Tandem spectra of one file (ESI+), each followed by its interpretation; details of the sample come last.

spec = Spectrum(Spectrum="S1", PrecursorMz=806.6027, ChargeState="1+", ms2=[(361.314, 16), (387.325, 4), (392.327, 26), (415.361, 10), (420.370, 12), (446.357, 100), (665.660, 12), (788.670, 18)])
Ion formula probably C47H85NO7P+. Retention time: 61.7 min.

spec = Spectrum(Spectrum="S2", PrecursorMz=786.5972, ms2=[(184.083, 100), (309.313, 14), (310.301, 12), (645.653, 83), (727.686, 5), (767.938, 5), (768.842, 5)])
Ion formula probably C44H85NO8P+. This scan alone may not settle the call. Retention time: 61.7 min.

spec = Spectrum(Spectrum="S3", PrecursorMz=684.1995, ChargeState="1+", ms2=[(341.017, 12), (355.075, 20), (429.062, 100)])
Likely siloxane background ion. This scan alone may not settle the call. Retention time: 61.8 min.

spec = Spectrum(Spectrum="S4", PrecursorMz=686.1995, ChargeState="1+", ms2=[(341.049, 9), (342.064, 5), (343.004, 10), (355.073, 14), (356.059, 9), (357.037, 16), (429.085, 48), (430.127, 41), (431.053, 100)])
Likely siloxane background ion. This scan alone may not settle the call. Retention time: 61.8 min.

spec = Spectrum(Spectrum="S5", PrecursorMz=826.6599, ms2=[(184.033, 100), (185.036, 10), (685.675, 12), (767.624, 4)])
Ion formula probably C48H93NO7P+. This scan alone may not settle the call. Much of the strong signal is not assigned to this ion. Retention time: 61.8 min.

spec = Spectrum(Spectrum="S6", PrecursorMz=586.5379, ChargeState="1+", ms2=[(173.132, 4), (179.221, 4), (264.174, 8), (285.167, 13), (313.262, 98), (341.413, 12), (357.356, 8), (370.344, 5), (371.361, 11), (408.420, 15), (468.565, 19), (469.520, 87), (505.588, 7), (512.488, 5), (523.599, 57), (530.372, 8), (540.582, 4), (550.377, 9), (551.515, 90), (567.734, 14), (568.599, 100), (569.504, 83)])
Ion formula probably C35H72NO5+. Retention time: 61.8 min.

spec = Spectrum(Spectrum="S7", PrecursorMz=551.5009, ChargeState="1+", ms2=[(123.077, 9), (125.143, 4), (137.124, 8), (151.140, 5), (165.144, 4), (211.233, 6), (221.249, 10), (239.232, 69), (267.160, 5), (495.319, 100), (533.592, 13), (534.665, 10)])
Composition C35H67O4+; not identified further. This scan alone may not settle the call. Retention time: 61.9 min.

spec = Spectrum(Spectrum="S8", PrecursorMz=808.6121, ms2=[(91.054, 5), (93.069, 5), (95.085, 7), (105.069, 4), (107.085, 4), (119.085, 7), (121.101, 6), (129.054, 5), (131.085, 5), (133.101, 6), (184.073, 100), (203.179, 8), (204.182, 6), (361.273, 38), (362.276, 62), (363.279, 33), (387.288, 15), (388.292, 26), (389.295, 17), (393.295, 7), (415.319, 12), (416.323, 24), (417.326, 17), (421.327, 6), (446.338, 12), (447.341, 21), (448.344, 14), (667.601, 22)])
Small ions: 133.101 C10H13+, 129.054 C6H9O3+, 121.101 C9H13+, 119.085 C9H11+, 95.085 C7H11+. Retention time: 61.9 min.

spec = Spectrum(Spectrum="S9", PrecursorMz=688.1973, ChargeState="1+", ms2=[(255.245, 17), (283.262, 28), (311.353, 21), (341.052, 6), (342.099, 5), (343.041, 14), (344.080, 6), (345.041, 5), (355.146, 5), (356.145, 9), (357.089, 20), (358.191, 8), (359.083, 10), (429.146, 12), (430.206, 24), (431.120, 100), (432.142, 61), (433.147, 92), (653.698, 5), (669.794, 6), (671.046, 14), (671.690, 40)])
Candidate ion formulas, none certain: C29H39NO16P+, score 0.14. Retention time: 61.9 min.

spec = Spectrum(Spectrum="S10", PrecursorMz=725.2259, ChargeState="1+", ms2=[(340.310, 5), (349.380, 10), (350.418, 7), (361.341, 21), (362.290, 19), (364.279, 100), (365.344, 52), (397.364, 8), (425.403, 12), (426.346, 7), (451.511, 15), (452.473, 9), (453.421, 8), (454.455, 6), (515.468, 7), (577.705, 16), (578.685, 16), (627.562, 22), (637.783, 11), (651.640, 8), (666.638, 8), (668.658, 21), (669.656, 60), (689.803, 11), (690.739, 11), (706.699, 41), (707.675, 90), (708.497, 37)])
Ion formula probably C33H41O18+. Much of the strong signal is not assigned to this ion. Retention time: 61.9 min.

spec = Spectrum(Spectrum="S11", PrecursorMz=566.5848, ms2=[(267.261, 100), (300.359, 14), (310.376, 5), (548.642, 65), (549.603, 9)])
Ion formula probably C37H76NO2+. Retention time: 62.0 min.

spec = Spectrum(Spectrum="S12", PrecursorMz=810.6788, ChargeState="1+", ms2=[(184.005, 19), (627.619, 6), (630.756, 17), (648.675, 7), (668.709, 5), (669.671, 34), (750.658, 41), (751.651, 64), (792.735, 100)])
Ion formula probably C48H92NO8+. Retention time: 62.0 min.

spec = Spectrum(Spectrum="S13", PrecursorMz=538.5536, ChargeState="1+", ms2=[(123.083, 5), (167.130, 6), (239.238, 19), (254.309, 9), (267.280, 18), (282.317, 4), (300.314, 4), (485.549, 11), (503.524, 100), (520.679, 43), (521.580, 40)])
Ion formula probably C35H72NO2+. This scan alone may not settle the call. Retention time: 62.0 min.

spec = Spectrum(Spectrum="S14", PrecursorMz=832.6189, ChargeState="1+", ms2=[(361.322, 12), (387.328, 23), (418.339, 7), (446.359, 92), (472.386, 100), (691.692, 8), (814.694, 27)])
Composition C49H87NO7P+; not identified further. This scan alone may not settle the call. Retention time: 62.0 min.

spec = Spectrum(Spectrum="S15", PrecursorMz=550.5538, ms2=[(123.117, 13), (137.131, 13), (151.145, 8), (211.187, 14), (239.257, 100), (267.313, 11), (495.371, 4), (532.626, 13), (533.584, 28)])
Ion formula probably C36H72NO2+. Much of the strong signal is not assigned to this ion. Retention time: 62.1 min.

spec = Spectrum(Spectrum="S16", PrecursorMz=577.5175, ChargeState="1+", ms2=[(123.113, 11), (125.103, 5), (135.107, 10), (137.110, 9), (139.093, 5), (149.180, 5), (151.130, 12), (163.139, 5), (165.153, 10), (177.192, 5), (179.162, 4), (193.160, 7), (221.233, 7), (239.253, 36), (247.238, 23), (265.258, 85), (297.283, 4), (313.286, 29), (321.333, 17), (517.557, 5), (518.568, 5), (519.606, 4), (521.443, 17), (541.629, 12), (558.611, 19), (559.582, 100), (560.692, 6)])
Ion formula probably C37H69O4+. This scan alone may not settle the call. Retention time: 62.1 min.

spec = Spectrum(Spectrum="S17", PrecursorMz=663.4514, ChargeState="1+", ms2=[(439.202, 13, "C26H32O4P+"), (495.264, 100, "C30H40O4P+"), (551.327, 80, "C34H48O4P+"), (607.389, 31, "C38H56O4P+ loss of C4H8"), (663.451, 7, "precursor")])
[M+H]+ of C42H63O4P; probably Tris(2,4-di-tert-butylphenyl)phosphate, CC(C)(C)c1ccc(OP(=O)(Oc2ccc(C(C)(C)C)cc2C(C)(C)C)Oc2ccc(C(C)(C)C)cc2C(C)(C)C)c(C(C)(C)C)c1 or a near isomer. Class: Organic phosphoric acids and derivatives. Retention time: 62.2 min.
Structure candidates for C42H63O4P [M+H]+, most likely first: 40% Tris(2,4-di-tert-butylphenyl)phosphate, CC(C)(C)c1ccc(OP(=O)(Oc2ccc(C(C)(C)C)cc2C(C)(C)C)Oc2ccc(C(C)(C)C)cc2C(C)(C)C)c(C(C)(C)C)c1; 4% tris(3,5-ditert-butylphenyl) phosphate, CC(C)(C)c1cc(OP(=O)(Oc2cc(C(C)(C)C)cc(C(C)(C)C)c2)Oc2cc(C(C)(C)C)cc(C(C)(C)C)c2)cc(C(C)(C)C)c1; 56% none of these

spec = Spectrum(Spectrum="S18", PrecursorMz=756.5870, ChargeState="1+", ms2=[(364.299, 40, "C26H38N+"), (365.313, 29), (367.348, 4), (390.321, 16), (392.319, 100), (393.326, 16), (420.377, 7), (446.346, 7), (615.626, 6), (738.647, 26)])
Tentatively the lipid PE O-38:3 (C43H82NO7P, [M+H]+). Retention time: 62.2 min.

spec = Spectrum(Spectrum="S19", PrecursorMz=677.4664, ChargeState="1+", ms2=[(439.202, 11, "C26H32O4P+"), (509.280, 20, "C31H42O4P+"), (565.343, 100, "C35H50O4P+"), (621.405, 25, "C39H58O4P+ loss of C4H8")])
Ion formula probably C43H66O4P+. Retention time: 62.3 min.

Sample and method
Species: Homo sapiens
MS platform: LTQ Orbitrap Velos
Preparation in this study: MPLEx chloroform/methanol extraction, lipid (organic) phase analysed by LC-MS/MS on LTQ Orbitrap Velos, HSS T3 column, positive mode.
Study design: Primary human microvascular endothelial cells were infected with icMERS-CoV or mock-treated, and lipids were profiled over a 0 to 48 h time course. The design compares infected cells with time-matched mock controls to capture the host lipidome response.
Treatment: mock infection
Method: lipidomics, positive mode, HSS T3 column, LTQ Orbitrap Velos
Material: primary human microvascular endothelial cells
Extract: MPLEx chloroform phase (lipids)
Time: 12 h
Data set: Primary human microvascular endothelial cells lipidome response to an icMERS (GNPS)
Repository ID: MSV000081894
